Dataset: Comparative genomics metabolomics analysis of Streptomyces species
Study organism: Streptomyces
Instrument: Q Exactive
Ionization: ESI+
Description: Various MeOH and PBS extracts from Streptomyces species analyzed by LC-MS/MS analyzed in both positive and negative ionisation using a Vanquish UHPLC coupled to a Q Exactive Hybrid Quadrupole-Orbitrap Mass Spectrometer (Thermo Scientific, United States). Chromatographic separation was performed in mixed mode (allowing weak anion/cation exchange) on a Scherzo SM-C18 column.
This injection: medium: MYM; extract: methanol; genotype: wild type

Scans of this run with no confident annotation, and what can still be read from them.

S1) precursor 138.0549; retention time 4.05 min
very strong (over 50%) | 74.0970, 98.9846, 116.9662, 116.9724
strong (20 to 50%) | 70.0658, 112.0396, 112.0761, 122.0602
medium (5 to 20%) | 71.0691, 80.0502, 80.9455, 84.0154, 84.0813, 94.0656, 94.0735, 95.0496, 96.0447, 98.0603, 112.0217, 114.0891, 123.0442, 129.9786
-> Ion formula C7H8NO2+; adduct and structure open. Some main peaks are unassigned, so the spectrum may be mixed.

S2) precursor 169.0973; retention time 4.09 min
very strong (over 50%) | 142.0499
strong (20 to 50%) | 70.0658 [C4H8N+ (loss of C4H5NO2)], 109.0400 [C5H5N2O+ (loss of C3H8O)], 123.0553 [C6H7N2O+ (loss of C2H6O)], 141.0656 [C6H9N2O2+ (loss of C2H4)], 150.0774, 169.0968 [C8H13N2O2+ precursor]
medium (5 to 20%) | 81.0454 [C4H5N2+ (loss of C4H8O2)], 95.0496 [C6H7O+ (loss of C2H6N2O)], 95.0608 [C5H7N2+ (loss of C3H6O2)], 97.0400 [C4H5N2O+ (loss of C4H8O)], 98.0607 [C5H8NO+ (loss of C3H5NO)], 107.0609 [C6H7N2+ (loss of C2H6O2)], 109.0652 [C7H9O+ (loss of CH4N2O)], 123.0441 [C7H7O2+ (loss of CH6N2)], 123.0805, 126.0551 [C6H8NO2+ (loss of C2H5N)], 133.0399, 137.0348, 151.0501, 151.0751, 151.0864 [C8H11N2O+ (loss of H2O)]
-> C8H13N2O2+; most likely C8H12N2O2 as [M+H]+. No structure assigned.

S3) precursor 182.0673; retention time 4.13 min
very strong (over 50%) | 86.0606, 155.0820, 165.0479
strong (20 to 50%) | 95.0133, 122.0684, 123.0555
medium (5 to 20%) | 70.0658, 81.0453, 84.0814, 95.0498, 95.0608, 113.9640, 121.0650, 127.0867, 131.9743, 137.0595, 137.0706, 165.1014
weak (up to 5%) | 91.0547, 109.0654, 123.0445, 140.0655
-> Ion formula C6H8N5O2+; adduct and structure open. This scan alone may not settle the call.

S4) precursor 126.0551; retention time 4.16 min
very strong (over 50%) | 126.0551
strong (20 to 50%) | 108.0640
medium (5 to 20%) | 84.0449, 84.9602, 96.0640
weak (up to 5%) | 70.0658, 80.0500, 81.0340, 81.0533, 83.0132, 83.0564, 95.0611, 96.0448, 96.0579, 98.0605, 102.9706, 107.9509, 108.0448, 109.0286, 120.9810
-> C6H8NO2+; most likely C6H7NO2 as [M+H]+. No structure assigned.

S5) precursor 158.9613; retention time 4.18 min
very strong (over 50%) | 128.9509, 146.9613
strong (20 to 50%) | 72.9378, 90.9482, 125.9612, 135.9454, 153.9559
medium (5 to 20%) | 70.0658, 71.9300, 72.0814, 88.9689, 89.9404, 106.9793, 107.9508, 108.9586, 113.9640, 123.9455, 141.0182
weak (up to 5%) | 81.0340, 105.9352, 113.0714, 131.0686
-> Reads as inorganic or metal-containing ion.

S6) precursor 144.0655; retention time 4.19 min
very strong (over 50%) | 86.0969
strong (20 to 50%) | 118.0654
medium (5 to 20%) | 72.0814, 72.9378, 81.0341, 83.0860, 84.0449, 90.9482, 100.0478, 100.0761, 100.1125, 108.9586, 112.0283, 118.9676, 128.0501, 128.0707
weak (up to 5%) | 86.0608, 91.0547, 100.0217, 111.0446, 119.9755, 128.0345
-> Best ion formula, uncertain: C6H10NO3+. Some main peaks are unassigned, so the spectrum may be mixed.

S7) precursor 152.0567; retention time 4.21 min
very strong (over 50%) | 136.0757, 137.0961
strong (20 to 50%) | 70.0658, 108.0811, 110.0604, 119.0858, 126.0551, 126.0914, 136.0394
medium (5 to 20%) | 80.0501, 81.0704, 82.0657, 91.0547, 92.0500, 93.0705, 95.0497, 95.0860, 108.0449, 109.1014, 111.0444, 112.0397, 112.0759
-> Best ion formula, uncertain: C5H6N5O+. This scan alone may not settle the call. Some main peaks are unassigned, so the spectrum may be mixed.

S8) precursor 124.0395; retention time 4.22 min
very strong (over 50%) | 124.0394 [C6H6NO2+ precursor]
medium (5 to 20%) | 80.0500 [C5H6N+ (loss of CO2)], 96.0448 [C5H6NO+ (loss of CO)], 112.0396
weak (up to 5%) | 78.0343 [C5H4N+ (loss of CH2O2)], 79.0550, 81.0705, 82.0657, 95.0495, 96.0812, 103.0232, 106.0291 [C6H4NO+ (loss of H2O)], 112.0284, 121.0336
-> C6H6NO2+; most likely C6H5NO2 as [M+H]+. No structure assigned.

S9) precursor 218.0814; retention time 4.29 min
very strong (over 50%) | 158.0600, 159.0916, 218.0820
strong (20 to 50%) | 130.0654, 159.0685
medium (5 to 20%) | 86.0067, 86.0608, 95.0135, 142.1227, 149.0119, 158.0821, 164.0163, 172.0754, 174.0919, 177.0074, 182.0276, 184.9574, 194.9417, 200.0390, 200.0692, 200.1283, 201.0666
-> Best ion formula, uncertain: C12H12NO3+.

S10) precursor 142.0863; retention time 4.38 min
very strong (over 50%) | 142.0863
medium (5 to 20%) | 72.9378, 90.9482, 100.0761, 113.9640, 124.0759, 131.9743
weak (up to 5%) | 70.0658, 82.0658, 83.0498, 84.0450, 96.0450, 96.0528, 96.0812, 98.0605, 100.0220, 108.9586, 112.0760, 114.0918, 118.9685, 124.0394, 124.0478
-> Ion formula C7H12NO2+; adduct and structure open.

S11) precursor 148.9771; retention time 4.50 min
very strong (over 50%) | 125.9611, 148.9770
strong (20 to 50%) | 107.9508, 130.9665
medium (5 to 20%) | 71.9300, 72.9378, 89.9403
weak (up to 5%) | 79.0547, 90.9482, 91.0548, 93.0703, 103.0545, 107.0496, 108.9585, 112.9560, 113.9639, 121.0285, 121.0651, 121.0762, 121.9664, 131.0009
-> Reads as inorganic or metal-containing ion.

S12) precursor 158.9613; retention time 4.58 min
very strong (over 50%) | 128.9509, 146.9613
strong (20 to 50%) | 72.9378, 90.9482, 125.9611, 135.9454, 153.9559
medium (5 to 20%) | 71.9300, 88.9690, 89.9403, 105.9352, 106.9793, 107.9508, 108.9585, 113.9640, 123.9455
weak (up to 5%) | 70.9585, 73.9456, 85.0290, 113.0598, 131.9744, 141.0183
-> Reads as inorganic or metal-containing ion.

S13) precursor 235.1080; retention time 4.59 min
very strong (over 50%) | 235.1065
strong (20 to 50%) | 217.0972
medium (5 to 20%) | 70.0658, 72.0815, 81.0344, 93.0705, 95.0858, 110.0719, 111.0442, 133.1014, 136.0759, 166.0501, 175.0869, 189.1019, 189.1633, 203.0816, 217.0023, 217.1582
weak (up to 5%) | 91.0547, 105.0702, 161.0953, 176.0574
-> Losses from the precursor: H2O to 217.0972, CH4O to 203.0816, CH2O2 to 189.1019, C2H4O2 to 175.0869. Small ions: 136.0759 C8H10NO+, 133.1014 C10H13+, 111.0442 C6H7O2+, 110.0719 C5H8N3+, 105.0702 C8H9+, 95.0858 C7H11+, 93.0705 C7H9+, 91.0547 C7H7+, 70.0658 C4H8N+. Formula: undetermined. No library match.

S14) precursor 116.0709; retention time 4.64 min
very strong (over 50%) | 70.0658 [C4H8N+ (loss of CH2O2)]
strong (20 to 50%) | 116.0709 [C5H10NO2+ precursor]
medium (5 to 20%) | 93.0371
weak (up to 5%) | 74.0607, 74.9382, 75.0267, 86.0042, 92.9486, 98.0605, 110.9590
-> Likely Proline, O=C(O)C1CCCN1 or a close isomer (C5H9NO2, [M+H]+).
Possible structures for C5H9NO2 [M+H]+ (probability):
0.48 Proline, O=C(O)C1CCCN1
0.52 something else

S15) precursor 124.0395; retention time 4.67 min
very strong (over 50%) | 124.0395 [C6H6NO2+ precursor]
medium (5 to 20%) | 80.0501 [C5H6N+ (loss of CO2)], 96.0448 [C5H6NO+ (loss of CO)], 112.0396
weak (up to 5%) | 79.0549, 81.0341 [C5H5O+ (loss of HNCO)], 81.0579, 81.0704, 82.0657, 96.0812, 101.0075, 106.0656, 109.0287, 109.0527, 110.0128, 119.0180
-> C6H6NO2+; most likely C6H5NO2 as [M+H]+. No structure assigned. This scan alone may not settle the call.
Possible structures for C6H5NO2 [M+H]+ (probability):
0.27 nicotinic acid, O=C(O)c1cccnc1
0.04 Isonicotinic acid, O=C(O)c1ccncc1
0.04 1,4-dihydrofuro[3,4-b]pyrrol-6-one, O=C1OCc2cc[nH]c21
0.65 something else

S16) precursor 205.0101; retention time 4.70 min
very strong (over 50%) | 205.0102 [C6H9N2O2S2+ precursor]
strong (20 to 50%) | 105.9784 [C2H4NS2+ (loss of C4H5NO2)], 149.0206 [C4H9N2S2+ (loss of C2O2)], 159.0223 [C5H7N2O2S+ (loss of CH2S)]
medium (5 to 20%) | 86.0065 [C3H4NS+], 113.0349 [C4H5N2O2+ (loss of C2H4S2)], 113.0714 [C5H9N2O+ (loss of COS2)], 131.0274 [C4H7N2OS+ (loss of C2H2OS)], 131.9937 [C4H6NS2+ (loss of C2H3NO2)], 177.0154 [C5H9N2OS2+ (loss of CO)]
weak (up to 5%) | 74.0066 [C2H4NS+], 76.0222 [C2H6NS+], 81.0340 [C5H5O+], 85.0404 [C3H5N2O+], 96.0449 [C5H6NO+], 109.0288 [C6H5O2+ (loss of H4N2S2)], 114.0011 [C4H4NOS+ (loss of C2H5NOS)], 119.0608, 159.9884 [C5H6NOS2+ (loss of CH3NO)], 186.9681, 187.0862, 201.0071
-> [M+H]+ of C6H8N2O2S2; a weak lead is 3,4-dithia-7,9-diazabicyclo[4.2.2]decane-8,10-dione, O=C1NC2CSSCC1NC2=O or something close to it.
Possible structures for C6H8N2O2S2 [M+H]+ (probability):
0.51 3,4-dithia-7,9-diazabicyclo[4.2.2]decane-8,10-dione, O=C1NC2CSSCC1NC2=O
0.49 something else

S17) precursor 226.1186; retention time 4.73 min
very strong (over 50%) | 70.0658 [C4H8N+], 209.0927 [C10H13N2O3+ (loss of NH3)]
strong (20 to 50%) | 135.9454, 153.9558, 181.0972 [C9H13N2O2+ (loss of CH3NO)], 208.1116
medium (5 to 20%) | 72.9380, 81.0341 [C5H5O+], 84.0451 [C4H6NO+], 90.9483, 118.9676, 126.0529, 136.9538, 144.9596, 148.0757 [C9H10NO+ (loss of CH6N2O2)], 150.0549 [C8H8NO2+ (loss of C2H8N2O)], 164.0573, 166.0866 [C9H12NO2+ (loss of CH4N2O)], 176.0707, 181.1339, 194.0818, 226.1204 [C10H16N3O3+ precursor]
-> C10H16N3O3+; most likely C10H15N3O3 as [M+H]+. No structure assigned. Likely class: Carboxylic acids and derivatives.

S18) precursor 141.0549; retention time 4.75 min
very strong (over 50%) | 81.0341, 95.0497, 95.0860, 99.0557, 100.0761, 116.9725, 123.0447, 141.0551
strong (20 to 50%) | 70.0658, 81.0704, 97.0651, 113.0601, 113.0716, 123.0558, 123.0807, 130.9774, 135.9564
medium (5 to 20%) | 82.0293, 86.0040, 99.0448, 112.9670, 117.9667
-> Losses from the precursor: H2O to 123.0447, CO to 113.0601, CH2O2 to 95.0497, C2H4O2 to 81.0341. Small ions: 123.0447 C7H7O2+, 113.0601 C6H9O2+, 99.0557 C4H7N2O+, 99.0448 C5H7O2+, 97.0651 C6H9O+, 95.0497 C6H7O+, 82.0293 C4H4NO+, 81.0704 C6H9+, 81.0341 C5H5O+. Formula: undetermined. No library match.

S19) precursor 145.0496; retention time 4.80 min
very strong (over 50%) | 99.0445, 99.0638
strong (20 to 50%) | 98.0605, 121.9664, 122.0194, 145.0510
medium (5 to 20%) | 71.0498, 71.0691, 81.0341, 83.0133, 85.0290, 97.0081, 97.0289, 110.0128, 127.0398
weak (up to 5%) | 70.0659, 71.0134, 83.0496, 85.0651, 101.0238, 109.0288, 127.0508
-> Best ion formula, uncertain: C6H9O4+.

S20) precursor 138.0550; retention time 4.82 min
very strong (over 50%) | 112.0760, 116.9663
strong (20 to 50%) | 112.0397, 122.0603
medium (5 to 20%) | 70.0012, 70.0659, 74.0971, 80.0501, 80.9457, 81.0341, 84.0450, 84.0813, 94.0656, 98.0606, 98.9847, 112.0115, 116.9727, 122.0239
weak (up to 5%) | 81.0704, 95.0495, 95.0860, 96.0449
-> Ion formula C7H8NO2+; adduct and structure open. Some main peaks are unassigned, so the spectrum may be mixed.

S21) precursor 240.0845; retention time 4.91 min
very strong (over 50%) | 148.0369 [C6H7NNaO2+ (loss of C3H8O3)], 240.0848 [C9H15NNaO5+ precursor]
medium (5 to 20%) | 70.0657 [C4H8N+], 83.0111 [C2H4NaO2+], 122.0604 [C7H8NO+], 152.0701 [C8H10NO2+ (loss of CH5NaO3)], 155.0312 [C5H8NaO4+ (loss of C4H7NO)], 180.0654 [C9H10NO3+ (loss of H5NaO2)], 194.0802, 197.0941, 204.1015, 222.0759, 222.1126, 223.1086
weak (up to 5%) | 124.0758 [C7H10NO+], 136.0765 [C8H10NO+]
-> Best ion formula, uncertain: C9H15NNaO5+. This ion alone may not settle the call.

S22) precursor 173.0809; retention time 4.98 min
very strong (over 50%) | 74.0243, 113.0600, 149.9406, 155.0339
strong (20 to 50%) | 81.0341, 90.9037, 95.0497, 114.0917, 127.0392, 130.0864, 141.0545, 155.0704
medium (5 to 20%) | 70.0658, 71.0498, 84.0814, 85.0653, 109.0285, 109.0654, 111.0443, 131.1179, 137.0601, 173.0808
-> Losses from the precursor: H2O to 155.0704, CH4O to 141.0545, C2H6O to 127.0392, C2H4O2 to 113.0600. Small ions: 155.0704 C8H11O3+, 141.0545 C7H9O3+, 127.0392 C6H7O3+, 113.0600 C6H9O2+, 111.0443 C6H7O2+, 109.0654 C7H9O+, 95.0497 C6H7O+, 85.0653 C5H9O+, 81.0341 C5H5O+, 71.0498 C4H7O+, 70.0658 C4H8N+. Formula: undetermined. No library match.
